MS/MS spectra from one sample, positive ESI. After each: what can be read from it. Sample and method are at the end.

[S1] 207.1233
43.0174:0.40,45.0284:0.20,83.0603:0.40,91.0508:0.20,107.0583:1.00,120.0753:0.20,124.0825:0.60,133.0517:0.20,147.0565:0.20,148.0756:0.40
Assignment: Ion formula probably C10H15N4O+. This spectrum alone may not be enough to confirm it. Much of the strong signal is not assigned to this ion. The spectrum may be mixed. RT = 222 s

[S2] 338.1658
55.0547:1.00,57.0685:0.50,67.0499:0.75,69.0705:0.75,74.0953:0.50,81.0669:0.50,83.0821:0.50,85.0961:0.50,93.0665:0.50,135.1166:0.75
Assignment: Fragments with one fitting formula: 135.1166 C10H15+, 74.0953 C4H12N+, 69.0705 C5H9+, 57.0685 C4H9+, 55.0547 C4H7+. The spectrum may be mixed. RT = 222 s

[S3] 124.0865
42.0342:1.00 [C2H4N+ (C4H6N2 lost)],77.0367:0.27,78.0290:0.09,78.0364:0.18,80.0466:0.18,81.0428:0.09,82.9950:0.18,83.0591:0.27 [C4H7N2+ (C2H3N lost)],107.0583:0.18
Assignment: The ion is C6H10N3+. A better scan would help confirm this. RT = 218 s

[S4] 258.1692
57.0292:0.13,60.0828:0.13,69.0729:0.26,85.0287:1.00 [C4H5O2+ (C9H19NO2 lost)],108.0580:0.13,126.0611:0.38,126.0689:0.26,144.0928:0.13,173.0676:0.13
Assignment: Ion formula probably C13H24NO4+. A better scan would help confirm this. The spectrum may be mixed. RT = 223 s

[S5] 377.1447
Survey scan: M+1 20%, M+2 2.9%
57.0345:0.06 [C3H5O+],69.0355:0.04,71.0086:0.06,71.0453:0.04,73.0299:0.04,81.0352:0.06,198.0668:0.11 [C11H8N3O+ (C6H13NO5 lost)],243.0787:1.00,359.1489:0.09,377.1394:0.43
Assignment: [M+H]+ of C17H20N4O6; best candidate, uncertain: Riboflavin, Cc1cc2nc3c(=O)[nH]c(=O)nc-3n(CC(O)C(O)C(O)CO)c2cc1C. Likely class: Pteridines and derivatives. RT = 209 s.
Chance of each structure for C17H20N4O6 [M+H]+: Riboflavin, Cc1cc2nc3c(=O)[nH]c(=O)nc-3n(CC(O)C(O)C(O)CO)c2cc1C, p=0.56; none of these, p=0.44

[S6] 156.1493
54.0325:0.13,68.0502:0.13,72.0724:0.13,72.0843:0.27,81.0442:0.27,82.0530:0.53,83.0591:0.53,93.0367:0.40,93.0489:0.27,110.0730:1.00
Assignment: Ion formula probably C8H18N3+. Much of the strong signal is not assigned to this ion. The spectrum may be mixed. RT = 225 s

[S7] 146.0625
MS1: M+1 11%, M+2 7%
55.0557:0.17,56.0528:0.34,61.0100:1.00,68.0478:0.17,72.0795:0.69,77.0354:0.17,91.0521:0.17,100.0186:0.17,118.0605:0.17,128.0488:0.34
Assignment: Ion formula probably C6H12NOS+. May be an in-source fragment. RT = 214 s

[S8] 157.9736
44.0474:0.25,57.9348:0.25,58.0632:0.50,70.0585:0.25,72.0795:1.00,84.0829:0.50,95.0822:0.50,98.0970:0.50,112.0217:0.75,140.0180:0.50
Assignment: Unassigned. The spectrum may be mixed. RT = 223 s

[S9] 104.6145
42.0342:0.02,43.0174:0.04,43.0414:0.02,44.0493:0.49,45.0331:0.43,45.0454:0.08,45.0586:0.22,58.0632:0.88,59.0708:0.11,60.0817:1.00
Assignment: Unknown. RT = 210 s

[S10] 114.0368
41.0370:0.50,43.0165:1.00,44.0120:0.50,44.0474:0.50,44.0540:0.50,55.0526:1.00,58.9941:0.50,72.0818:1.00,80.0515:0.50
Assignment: The ion is C5H8NS+. May be an in-source fragment. Much of the strong signal is not assigned to this ion. The spectrum may be mixed. RT = 216 s

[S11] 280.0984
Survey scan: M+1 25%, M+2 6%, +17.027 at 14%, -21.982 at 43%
116.0566:0.52,119.0489:0.52 [C8H7O+ (C4H12NNaO2S lost)],120.0830:0.52 [C5H14NS+ (C7H5NaO3 lost)],123.0406:0.86 [C5H8NaO2+ (C7H11NOS lost)],146.0544:0.52,147.0359:0.52,149.0260:0.52 [C5H9O3S+ (C7H10NNa lost)],162.0175:1.00,165.0562:0.52 [C6H13O3S+ (C6H6NNa lost)],234.0951:0.52
Assignment: The ion is C12H19NNaO3S+. This ion alone may not settle the call. RT = 215 s

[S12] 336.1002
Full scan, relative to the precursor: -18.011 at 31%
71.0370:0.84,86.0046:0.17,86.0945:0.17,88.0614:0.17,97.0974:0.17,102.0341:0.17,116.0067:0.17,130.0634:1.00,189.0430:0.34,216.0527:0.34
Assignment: Tentative formulas, best first: C15H18N3O4S+ 0.74. Top candidate: [M+H]+ of C15H17N3O4S. If C15H18N3O4S+: main product ions: 130.0634 C9H8N+, 102.0341 C7H4N+, 86.0046 C3H4NS+. RT = 214 s

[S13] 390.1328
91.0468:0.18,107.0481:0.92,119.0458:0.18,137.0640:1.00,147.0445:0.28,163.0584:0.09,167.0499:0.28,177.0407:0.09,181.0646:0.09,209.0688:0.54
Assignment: Tentative formulas, best first: C15H24N3O7S+ 0.40. RT = 212 s

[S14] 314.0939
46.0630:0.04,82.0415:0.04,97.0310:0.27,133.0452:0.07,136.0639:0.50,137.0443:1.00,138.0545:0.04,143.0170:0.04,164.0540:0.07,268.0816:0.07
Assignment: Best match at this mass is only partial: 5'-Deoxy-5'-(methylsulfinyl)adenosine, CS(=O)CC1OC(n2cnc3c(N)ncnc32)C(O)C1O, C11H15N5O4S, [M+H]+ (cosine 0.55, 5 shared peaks). RT = 217 s

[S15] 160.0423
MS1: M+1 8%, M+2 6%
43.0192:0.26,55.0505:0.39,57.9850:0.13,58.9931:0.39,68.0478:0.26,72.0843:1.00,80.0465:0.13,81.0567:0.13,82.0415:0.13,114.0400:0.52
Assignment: The ion is C6H10NO2S+. This ion alone may not settle the call. Much of the strong signal is not assigned to this ion. RT = 216 s

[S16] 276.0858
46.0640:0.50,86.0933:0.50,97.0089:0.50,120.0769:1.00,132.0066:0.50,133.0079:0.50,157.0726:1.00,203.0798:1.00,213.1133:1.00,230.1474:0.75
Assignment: Fragments with one fitting formula: 46.0640 C2H8N+. The spectrum may be mixed. RT = 217 s

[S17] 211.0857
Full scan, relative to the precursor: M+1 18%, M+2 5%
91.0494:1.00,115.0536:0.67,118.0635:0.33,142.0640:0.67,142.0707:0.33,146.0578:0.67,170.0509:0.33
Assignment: The ion is C13H11N2O+. This ion alone may not settle the call. Much of the strong signal is not assigned to this ion. RT = 205 s

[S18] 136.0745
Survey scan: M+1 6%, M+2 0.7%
65.0378:0.14 [C5H5+ (C3H5NO lost)],77.0354:0.09,91.0548:1.00 [C7H7+ (CH3NO lost)],92.0242:0.09,94.0437:0.06,107.0467:0.14,109.0081:0.06,109.0566:0.06,119.0351:0.52,119.0581:0.06
Assignment: The ion is C8H10NO+. Likely class: Phenols. A better scan would help confirm this. RT = 220 s

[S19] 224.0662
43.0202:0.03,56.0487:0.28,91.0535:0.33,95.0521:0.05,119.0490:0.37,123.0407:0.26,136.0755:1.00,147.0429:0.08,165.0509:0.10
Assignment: Tentative formulas, best first: C9H10N3O4+ 0.82. Top candidate: [M+H]+ of C9H9N3O4. If C9H10N3O4+: fragment formulas: 136.0755 C8H10NO+, 119.0490 C8H7O+, 91.0535 C7H7+, 56.0487 C3H6N+. RT = 218 s

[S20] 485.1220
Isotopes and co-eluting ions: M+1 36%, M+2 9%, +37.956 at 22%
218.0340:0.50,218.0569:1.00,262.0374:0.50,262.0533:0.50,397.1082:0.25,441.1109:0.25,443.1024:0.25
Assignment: Tentative formulas, best first: C20H25N2O10S+ 0.10. RT = 221 s

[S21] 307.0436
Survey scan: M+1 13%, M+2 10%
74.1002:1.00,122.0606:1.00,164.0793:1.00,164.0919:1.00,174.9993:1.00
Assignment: The ion is C10H12KN4O5+. This ion alone may not settle the call. RT = 219 s

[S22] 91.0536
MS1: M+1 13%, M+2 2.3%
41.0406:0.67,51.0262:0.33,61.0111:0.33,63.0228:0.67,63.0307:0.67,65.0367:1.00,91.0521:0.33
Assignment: Ion formula probably C7H7+. May be an in-source fragment. Much of the strong signal is not assigned to this ion. RT = 216 s

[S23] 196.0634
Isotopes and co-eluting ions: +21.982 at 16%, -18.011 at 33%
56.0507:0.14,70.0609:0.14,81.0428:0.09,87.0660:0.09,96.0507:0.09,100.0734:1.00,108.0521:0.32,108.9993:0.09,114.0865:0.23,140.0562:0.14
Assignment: [M+H]+ of C6H13NO4S; best candidate, uncertain: MES, O=S(=O)(O)CCN1CCOCC1. RT = 215 s

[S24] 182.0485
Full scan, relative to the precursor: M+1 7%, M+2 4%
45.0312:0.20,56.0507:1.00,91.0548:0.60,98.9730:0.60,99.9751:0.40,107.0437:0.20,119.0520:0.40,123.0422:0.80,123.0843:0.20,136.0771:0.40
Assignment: [M+H]+ of C5H11NO4S, probably methionine sulfone, CS(=O)(=O)CCC(N)C(=O)O. Much of the strong signal is not assigned to this ion. RT = 217 s

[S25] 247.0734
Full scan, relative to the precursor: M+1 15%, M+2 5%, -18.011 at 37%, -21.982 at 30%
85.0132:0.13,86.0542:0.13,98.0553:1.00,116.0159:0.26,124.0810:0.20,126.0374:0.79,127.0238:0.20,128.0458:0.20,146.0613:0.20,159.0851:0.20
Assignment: No confident match or formula. RT = 210 s

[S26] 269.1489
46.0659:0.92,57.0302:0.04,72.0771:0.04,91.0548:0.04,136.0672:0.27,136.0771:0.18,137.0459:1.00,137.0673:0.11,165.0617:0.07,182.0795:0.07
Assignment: Fragments with one fitting formula: 46.0659 C2H8N+. The spectrum may be mixed. RT = 223 s

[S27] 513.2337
104.0969:0.50,105.1058:0.50,133.0856:0.50 [C6H13O3+],137.0475:0.50,184.0644:0.50 [C5H14NO4S+],414.1759:1.00,513.2316:1.00 [C21H38N4NaO7S+ (precursor)]
Assignment: Ion C21H38N4NaO7S+, likely [M+Na]+ of C21H38N4O7S; structure open. This ion alone may not settle the call. The spectrum may be mixed. RT = 207 s

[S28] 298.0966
59.0482:0.06 [C3H7O+],61.0111:0.12 [C2H5S+],74.0977:0.25 [C4H12N+],75.0248:0.12 [C3H7S+],75.0552:0.06 [C2H7N2O+],75.1015:0.06,136.0640:1.00,137.0509:0.12,138.0183:0.06 [C6H4NO3+ (C5H12N4S lost)],166.0725:0.06 [C6H8N5O+ (C5H8O2S lost)]
Assignment: Likely 5'-methylthioadenosine, CSCC1OC(n2cnc3c(N)ncnc32)C(O)C1O or a close isomer (C11H15N5O3S, [M+H]+). RT = 218 s.
Chance of each structure for C11H15N5O3S [M+H]+: 5'-methylthioadenosine, CSCC1OC(n2cnc3c(N)ncnc32)C(O)C1O, p=0.45; none of these, p=0.55

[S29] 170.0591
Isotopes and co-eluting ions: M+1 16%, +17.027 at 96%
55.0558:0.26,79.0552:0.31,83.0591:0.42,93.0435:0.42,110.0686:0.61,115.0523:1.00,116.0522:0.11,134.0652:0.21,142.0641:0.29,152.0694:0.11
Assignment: Ion formula probably C11H8NO+. This ion alone may not settle the call. Much of the strong signal is not assigned to this ion. RT = 205 s

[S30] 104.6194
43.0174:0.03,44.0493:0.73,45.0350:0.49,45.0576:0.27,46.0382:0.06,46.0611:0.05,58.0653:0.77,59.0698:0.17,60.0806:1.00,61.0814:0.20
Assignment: No annotation. RT = 210 s

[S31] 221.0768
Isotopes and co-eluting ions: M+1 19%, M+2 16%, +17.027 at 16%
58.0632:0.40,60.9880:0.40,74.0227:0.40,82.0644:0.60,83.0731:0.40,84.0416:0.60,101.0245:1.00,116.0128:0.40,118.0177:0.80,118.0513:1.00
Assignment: The ion is C8H15N2O3S+. The selected precursor is its M+2 isotope peak. RT = 212 s

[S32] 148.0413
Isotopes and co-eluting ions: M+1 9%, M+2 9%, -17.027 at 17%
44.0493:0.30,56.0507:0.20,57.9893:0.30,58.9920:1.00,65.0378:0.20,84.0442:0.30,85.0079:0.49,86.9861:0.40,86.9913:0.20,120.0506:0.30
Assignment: Fragments with one fitting formula: 84.0442 C4H6NO+, 44.0493 C2H6N+. Possible markers: 84.0442 (glutamate or glutamine fragment). RT = 216 s

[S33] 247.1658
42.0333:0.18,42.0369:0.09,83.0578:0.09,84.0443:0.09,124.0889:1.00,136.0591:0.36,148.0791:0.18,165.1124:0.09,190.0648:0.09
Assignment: Possibly a dimer of the ion at 124.0889. Fragments with one fitting formula: 84.0443 C4H6NO+, 42.0333 C2H4N+. Tentative formulas, best first: C11H23N2O4+ 0.19. The spectrum may be mixed. RT = 226 s

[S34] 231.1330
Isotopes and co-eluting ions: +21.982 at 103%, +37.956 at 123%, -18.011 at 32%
44.0493:0.04,72.0425:0.11,82.0657:0.07 [C5H8N+ (C5H11NO4 lost)],86.0959:1.00 [C5H12N+ (C5H7NO4 lost)],91.0508:0.07 [C2H7N2O2+ (C8H12O2 lost)],119.0428:0.07,123.0407:0.15 [C2H7N2O4+ (C8H12 lost)],132.0971:0.07,132.1068:0.07,136.0722:0.19
Assignment: Ion formula probably C10H19N2O4+. This spectrum alone may not be enough to confirm it. RT = 219 s

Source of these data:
Species: Homo sapiens
MS platform: ABI Sciex 6600 TripleTOF
Study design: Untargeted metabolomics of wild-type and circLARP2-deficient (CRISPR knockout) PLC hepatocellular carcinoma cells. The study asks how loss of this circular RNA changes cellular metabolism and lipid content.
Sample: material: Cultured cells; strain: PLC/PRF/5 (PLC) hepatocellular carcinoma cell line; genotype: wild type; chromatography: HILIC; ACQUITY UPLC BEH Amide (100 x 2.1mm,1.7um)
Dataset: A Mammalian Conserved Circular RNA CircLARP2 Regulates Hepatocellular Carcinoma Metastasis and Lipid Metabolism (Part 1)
